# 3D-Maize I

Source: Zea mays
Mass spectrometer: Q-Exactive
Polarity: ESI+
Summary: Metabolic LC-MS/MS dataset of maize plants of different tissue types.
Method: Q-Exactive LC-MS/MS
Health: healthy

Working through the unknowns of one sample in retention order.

spec = Spectrum(Id=1, RtSec=442, Charge="1+", Precursor=844.6900, mass_to_charge=np.array([79.056,81.071,83.087,93.071,95.087,97.102,107.087,109.103,119.087,121.102,133.103,147.119,245.231,250.256,262.253,263.239,263.261,280.264,281.271,298.274,384.387,646.615,647.617,664.623,665.627,666.631,682.633,683.635]), intensity=np.array([58,154,64,84,154,50,58,83,66,47,62,52,76,56,567,68,132,536,84,220,51,199,108,999,563,97,257,123]), ann=["","C6H9+","","","","C7H13+","C8H11+","","","C9H13+","","","","","C18H32N+","","","C18H34NO+","","C18H36NO2+","","C42H80NO3+ loss of C6H14O7","C46H79O+ loss of C2H15NO9","","C46H81O2+ loss of C2H13NO8","","",""])
Interpretation: Composition C48H94NO10+; not identified further. Estimated probability 0.97.

spec = Spectrum(Id=2, RtSec=442, Charge="1+", Precursor=323.1464, mass_to_charge=np.array([81.071,85.030,87.045,90.978,123.119,142.969,193.856,251.126,323.147]), intensity=np.array([12,14,16,12,18,10,11,117,999]), ann=["","C4H5O2+","","","","","","C12H20NaO4+ loss of C3H4O2","precursor"])
Interpretation: Ion formula probably C15H24NaO6+. Estimated probability 0.74.
Candidates for C15H24O6 [M+Na]+, with the chance of each: 2-[2-(2-prop-2-enoyloxypropoxy)propoxy]propyl prop-2-enoate, C=CC(=O)OCC(C)OCC(C)OCC(C)OC(=O)C=C, p=14%; C=CC(=O)OC(C)COCC(C)OCC(C)OC(=O)C=C, p=4%; other, p=82%

spec = Spectrum(Id=3, RtSec=443, Charge="1+", Precursor=733.4756, mass_to_charge=np.array([79.055,81.071,83.087,93.071,95.087,102.068,107.087,109.102,117.093,123.119,124.082,134.982,146.096,156.966,168.110,184.076,190.123,453.237,454.250,599.503,600.522,601.527,603.546,604.552,621.486,622.489,623.497,733.475]), intensity=np.array([48,224,46,66,182,67,38,93,56,59,48,999,44,78,43,42,42,78,39,98,58,45,46,42,639,336,213,358]), ann=["C6H7+","C6H9+","C6H11+","C7H9+","","","","C8H13+","","","","CH5NaO4P+","","C3H3NaO4P+","","","","","","","","","","","","","","precursor"])
Interpretation: [M+Na]+ of C40H71O8P; a weak lead is CCCCCC=CCC=CCCCCCCCC(=O)OCC(COP(=O)(O)OC)OC(=O)CCCCCCCC=CCC=CCCCCC or something close to it. This scan alone may not settle the call. Estimated probability 0.57.
Candidates for C40H71O8P [M+Na]+, with the chance of each: CCCCCC=CCC=CCCCCCCCC(=O)OCC(COP(=O)(O)OC)OC(=O)CCCCCCCC=CCC=CCCCCC, p=57%; CCC=CCC=CCC=CCCCCCCCCCC(=O)OC(COC(=O)CCCCCCCC=CCCCCCC)COP(=O)(O)OC, p=3%; other, p=40%

spec = Spectrum(Id=4, RtSec=444, Charge="1+", Precursor=810.6036, mass_to_charge=np.array([81.071,83.087,86.098,87.045,109.103,114.850,117.092,146.984,165.093,168.109,184.074,195.003,239.241,313.279,413.922,612.902,810.607]), intensity=np.array([25,25,22,32,41,20,38,100,30,29,263,24,23,54,23,29,999]), ann=["","","C5H12N+","","","","C6H13O2+","","","","C5H15NO4P+","","","C22H35N+•","","","precursor"])
Interpretation: Lipid PC 38:4 (C46H84NO8P, [M+H]+); chains and positions are not fixed. This scan alone may not settle the call. Estimated probability 0.91.

spec = Spectrum(Id=5, RtSec=444, Charge="1+", Precursor=254.0998, mass_to_charge=np.array([86.061,87.045,88.048,101.060,172.097,173.100,186.112,194.079,254.100]), intensity=np.array([29,548,28,45,999,105,74,59,145]), ann=["","C4H7O2+ loss of C6H10NNaO3","","C5H9O2+ loss of C5H8NNaO3","C8H14NO3+ loss of C2H3NaO2","","C9H16NO3+ loss of CHNaO2","C8H13NNaO3+ loss of C2H4O2","precursor"])
Interpretation: [M+Na]+ of C10H17NO5; best candidate, uncertain: 2-[acetyl(2-acetyloxyethyl)amino]ethyl acetate, CC(=O)OCCN(CCOC(C)=O)C(C)=O. Class: Carboxylic acids and derivatives. Estimated probability 0.65.
Candidates for C10H17NO5 [M+Na]+, with the chance of each: 2-[acetyl(2-acetyloxyethyl)amino]ethyl acetate, CC(=O)OCCN(CCOC(C)=O)C(C)=O, p=65%; other, p=35%

spec = Spectrum(Id=6, RtSec=445, Charge="1+", Precursor=792.5964, mass_to_charge=np.array([85.077,185.042,376.319,482.309,483.312,630.554,792.596]), intensity=np.array([6,5,9,24,7,5,999]), ann=["","C6H10NaO5+","C22H43NNaO2+","C24H45NNaO7+","","","precursor"])
Interpretation: Ion C44H83NNaO9+, likely [M+Na]+ of C44H83NO9; structure open. Estimated probability 0.89.

spec = Spectrum(Id=7, RtSec=446, Charge="1+", Precursor=268.1154, mass_to_charge=np.array([87.045,90.978,98.986,101.060,172.097,173.103,186.112,187.119,194.080,200.131,208.098]), intensity=np.array([450,55,61,537,692,76,999,104,23,34,39]), ann=["C4H7O2+ loss of C7H12NNaO3","","","C5H9O2+ loss of C6H10NNaO3","C8H14NO3+ loss of C3H5NaO2","","C9H16NO3+ loss of C2H3NaO2","","","",""])
Interpretation: Ion C11H19NNaO5+, likely [M+Na]+ of C11H19NO5; structure open. Class: Carboxylic acids and derivatives. This ion alone may not settle the call. Estimated probability 0.81.

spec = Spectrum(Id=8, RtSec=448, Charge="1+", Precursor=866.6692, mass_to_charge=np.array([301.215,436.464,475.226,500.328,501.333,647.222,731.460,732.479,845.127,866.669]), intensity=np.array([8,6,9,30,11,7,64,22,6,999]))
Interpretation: Ion formula probably C48H93NNaO10+. This scan alone may not settle the call.

spec = Spectrum(Id=9, RtSec=448, Charge="1+", Precursor=323.1469, mass_to_charge=np.array([95.087,159.024,173.083,200.097,224.051,251.005,251.126,252.131,323.146]), intensity=np.array([11,12,11,10,11,11,102,16,999]), ann=["C7H11+","","","","","","C12H20NaO4+ loss of C3H4O2","","precursor"])
Interpretation: Ion formula probably C15H24NaO6+. This scan alone may not settle the call. Estimated probability 0.88.

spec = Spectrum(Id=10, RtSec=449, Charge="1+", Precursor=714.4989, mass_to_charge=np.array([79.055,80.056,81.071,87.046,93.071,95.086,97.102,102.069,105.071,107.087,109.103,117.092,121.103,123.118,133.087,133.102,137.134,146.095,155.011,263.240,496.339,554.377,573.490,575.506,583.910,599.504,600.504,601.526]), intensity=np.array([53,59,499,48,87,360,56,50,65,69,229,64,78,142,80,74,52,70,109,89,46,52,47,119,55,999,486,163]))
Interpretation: Fragments with one fitting formula: 133.102 C10H13+, 105.071 C8H9+, 95.086 C7H11+, 81.071 C6H9+.

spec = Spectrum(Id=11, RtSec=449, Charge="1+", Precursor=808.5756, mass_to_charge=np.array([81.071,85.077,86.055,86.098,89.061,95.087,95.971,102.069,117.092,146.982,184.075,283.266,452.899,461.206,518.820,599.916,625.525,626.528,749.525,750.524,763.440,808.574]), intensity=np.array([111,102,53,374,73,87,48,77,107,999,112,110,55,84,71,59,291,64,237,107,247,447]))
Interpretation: Ion formula probably C44H82NNaO8P+. The selected precursor is its M+2 isotope peak.

spec = Spectrum(Id=12, RtSec=449, Charge="1+", Precursor=733.4770, mass_to_charge=np.array([81.070,83.087,89.061,93.071,95.086,97.102,102.069,107.087,109.103,117.093,121.102,124.082,133.087,134.982,146.096,156.966,175.135,184.076,190.123,453.245,599.502,600.515,603.546,604.546,621.486,622.490,623.499,733.474]), intensity=np.array([220,49,48,71,167,45,88,55,88,55,28,62,28,999,50,64,26,68,47,65,117,53,49,50,621,344,158,409]), ann=["C6H9+","","","","C7H11+","C7H13+","","","","","","","","CH5NaO4P+","","C3H3NaO4P+","","","","","C37H68NaO4+ loss of C3H3O4P","","","","","","","precursor"])
Interpretation: [M+Na]+ of C40H71O8P; a weak lead is CCCCCC=CCC=CCCCCCCCC(=O)OCC(COP(=O)(O)OC)OC(=O)CCCCCCCC=CCC=CCCCCC or something close to it. This scan alone may not settle the call. Estimated probability 0.58.
Candidates for C40H71O8P [M+Na]+, with the chance of each: CCCCCC=CCC=CCCCCCCCC(=O)OCC(COP(=O)(O)OC)OC(=O)CCCCCCCC=CCC=CCCCCC, p=58%; CCC=CCC=CCC=CCCCCCCCCCC(=O)OC(COC(=O)CCCCCCCC=CCCCCCC)COP(=O)(O)OC, p=3%; other, p=39%

spec = Spectrum(Id=13, RtSec=450, Charge="1+", Precursor=254.0998, mass_to_charge=np.array([86.061,87.045,88.048,101.060,172.097,173.100,186.113,194.079,254.100]), intensity=np.array([27,566,25,50,999,119,77,52,165]), ann=["","C4H7O2+ loss of C6H10NNaO3","","C5H9O2+ loss of C5H8NNaO3","C8H14NO3+ loss of C2H3NaO2","","C9H16NO3+ loss of CHNaO2","C8H13NNaO3+ loss of C2H4O2","precursor"])
Interpretation: [M+Na]+ of C10H17NO5; best candidate, uncertain: 2-[acetyl(2-acetyloxyethyl)amino]ethyl acetate, CC(=O)OCCN(CCOC(C)=O)C(C)=O. Class: Carboxylic acids and derivatives. Estimated probability 0.65.
Candidates for C10H17NO5 [M+Na]+, with the chance of each: 2-[acetyl(2-acetyloxyethyl)amino]ethyl acetate, CC(=O)OCCN(CCOC(C)=O)C(C)=O, p=65%; other, p=35%

spec = Spectrum(Id=14, RtSec=451, Charge="1+", Precursor=792.5968, mass_to_charge=np.array([85.077,146.984,185.045,198.977,376.318,482.309,483.321,630.557,792.596]), intensity=np.array([6,5,7,6,10,26,7,5,999]), ann=["","","C8H9O5+","","C22H43NNaO2+","C24H45NNaO7+","C26H45NO7+•","","precursor"])
Interpretation: Ion C44H83NNaO9+, likely [M+Na]+ of C44H83NO9; structure open. Class: Sphingolipids. Estimated probability 0.89.

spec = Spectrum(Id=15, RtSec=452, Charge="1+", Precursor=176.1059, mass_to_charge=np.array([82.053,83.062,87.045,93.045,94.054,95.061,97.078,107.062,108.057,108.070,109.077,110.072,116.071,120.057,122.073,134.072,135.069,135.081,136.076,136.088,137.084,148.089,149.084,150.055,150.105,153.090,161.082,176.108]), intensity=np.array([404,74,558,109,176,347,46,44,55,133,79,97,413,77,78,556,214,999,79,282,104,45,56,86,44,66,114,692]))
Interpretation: Ion formula probably C11H14NO+.

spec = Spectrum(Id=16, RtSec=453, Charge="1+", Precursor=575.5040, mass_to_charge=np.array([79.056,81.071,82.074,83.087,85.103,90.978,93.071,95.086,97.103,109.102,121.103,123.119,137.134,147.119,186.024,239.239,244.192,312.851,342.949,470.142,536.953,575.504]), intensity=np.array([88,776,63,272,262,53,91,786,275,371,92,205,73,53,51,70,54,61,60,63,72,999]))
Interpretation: Ion formula probably C37H67O4+. This scan alone may not settle the call.

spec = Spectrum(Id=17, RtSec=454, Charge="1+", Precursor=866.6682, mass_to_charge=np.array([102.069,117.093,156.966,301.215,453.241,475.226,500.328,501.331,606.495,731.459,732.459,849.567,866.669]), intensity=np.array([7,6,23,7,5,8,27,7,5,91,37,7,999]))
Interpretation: Ion formula probably C48H93NNaO10+. This scan alone may not settle the call.

spec = Spectrum(Id=18, RtSec=455, Charge="1+", Precursor=844.6900, mass_to_charge=np.array([79.056,81.070,83.087,90.056,91.056,93.071,95.086,97.103,107.087,109.103,119.086,121.103,133.101,245.230,250.256,262.253,263.239,263.261,280.263,281.271,298.274,646.612,647.627,664.624,665.628,666.633,682.634,683.639]), intensity=np.array([58,90,49,60,76,62,97,51,65,58,88,80,85,54,53,595,59,115,484,63,175,153,75,999,508,105,257,123]), ann=["","C6H9+","","","","","C7H11+","","","","C9H11+","","C10H13+","","","C18H32N+","C18H31O+","","C18H34NO+","","C18H36NO2+","","","C42H82NO4+ loss of C6H12O6","C46H81O2+ loss of C2H13NO8","","",""])
Interpretation: A weak lead: HexCer 42:1;O4, C48H93NO10, [M+H]+. Estimated probability 0.61.

spec = Spectrum(Id=19, RtSec=456, Charge="1+", Precursor=733.4762, mass_to_charge=np.array([79.056,80.056,81.071,83.087,87.093,93.071,95.086,102.069,107.087,109.102,117.093,121.102,133.087,134.982,146.095,156.966,226.955,453.245,454.249,599.505,600.519,601.524,603.544,604.548,621.486,622.489,623.499,733.474]), intensity=np.array([56,57,195,39,41,70,164,51,29,101,57,29,28,999,28,54,47,75,51,155,67,41,55,61,809,420,223,478]), ann=["","","C6H9+","","","","C7H11+","","","C8H13+","","","","CH5NaO4P+","","C3H3NaO4P+","","","","","","","","","","","","precursor"])
Interpretation: [M+Na]+ of C40H71O8P; a weak lead is CCCCCC=CCC=CCCCCCCCC(=O)OCC(COP(=O)(O)OC)OC(=O)CCCCCCCC=CCC=CCCCCC or something close to it. This scan alone may not settle the call. Estimated probability 0.57.
Candidates for C40H71O8P [M+Na]+, with the chance of each: CCCCCC=CCC=CCCCCCCCC(=O)OCC(COP(=O)(O)OC)OC(=O)CCCCCCCC=CCC=CCCCCC, p=57%; CCC=CCC=CCC=CCCCCCCCCCC(=O)OC(COC(=O)CCCCCCCC=CCCCCCC)COP(=O)(O)OC, p=3%; other, p=40%
